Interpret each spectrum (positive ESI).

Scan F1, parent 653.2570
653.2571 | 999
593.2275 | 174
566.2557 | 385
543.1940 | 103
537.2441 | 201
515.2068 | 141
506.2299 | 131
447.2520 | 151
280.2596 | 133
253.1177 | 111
Unassigned. tR 23.3 min.

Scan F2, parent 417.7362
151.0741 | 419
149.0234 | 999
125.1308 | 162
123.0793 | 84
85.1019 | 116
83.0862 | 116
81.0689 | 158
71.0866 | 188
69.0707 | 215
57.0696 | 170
Fragments with one fitting formula: 57.0696 C4H9+. tR 24.7 min.

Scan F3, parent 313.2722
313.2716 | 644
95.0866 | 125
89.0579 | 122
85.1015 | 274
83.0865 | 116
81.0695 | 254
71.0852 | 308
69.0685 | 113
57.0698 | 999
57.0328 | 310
Probably MG 16:0, C19H38O4, as [M+H-H2O]+. (p = 0.85). tR 25.4 min.
Annotated peaks: 57.0328 C3H5O+; 57.0698 C4H9+; 71.0852 C5H11+; 81.0695 C6H9+; 85.1015 C6H13+; 313.2716 precursor

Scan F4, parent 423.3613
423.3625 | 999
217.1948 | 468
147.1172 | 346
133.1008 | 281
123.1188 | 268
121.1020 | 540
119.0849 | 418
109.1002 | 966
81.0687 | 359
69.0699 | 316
Ion formula C30H47O+; adduct and structure open. A better scan would help confirm this. (p = 0.94). tR 26.6 min.
Annotated peaks: 69.0699 C5H9+; 81.0687 C6H9+; 109.1002 C8H13+; 119.0849 C9H11+; 133.1008 C10H13+; 147.1172 C11H15+; 217.1948 C16H25+; 423.3625 precursor

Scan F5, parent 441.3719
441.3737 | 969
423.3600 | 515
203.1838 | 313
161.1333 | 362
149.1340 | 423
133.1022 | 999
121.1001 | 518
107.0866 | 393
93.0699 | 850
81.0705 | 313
C30H49O2+; most likely C30H48O2 as [M+H]+. No structure assigned. tR 26.9 min.

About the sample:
Organism or sample type: Nepenthes x ventrata
Mass spectrometer: Bruker Daltonics maXis series
Study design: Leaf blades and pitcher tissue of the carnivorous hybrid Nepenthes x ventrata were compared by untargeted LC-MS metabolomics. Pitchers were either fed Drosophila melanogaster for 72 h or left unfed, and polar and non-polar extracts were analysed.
Sample: material: leaf blade; time: 72 h; treatment: fed Drosophila melanogaster; extract: polar (methanol buffer); method: concentrated injection, positive mode
Dataset: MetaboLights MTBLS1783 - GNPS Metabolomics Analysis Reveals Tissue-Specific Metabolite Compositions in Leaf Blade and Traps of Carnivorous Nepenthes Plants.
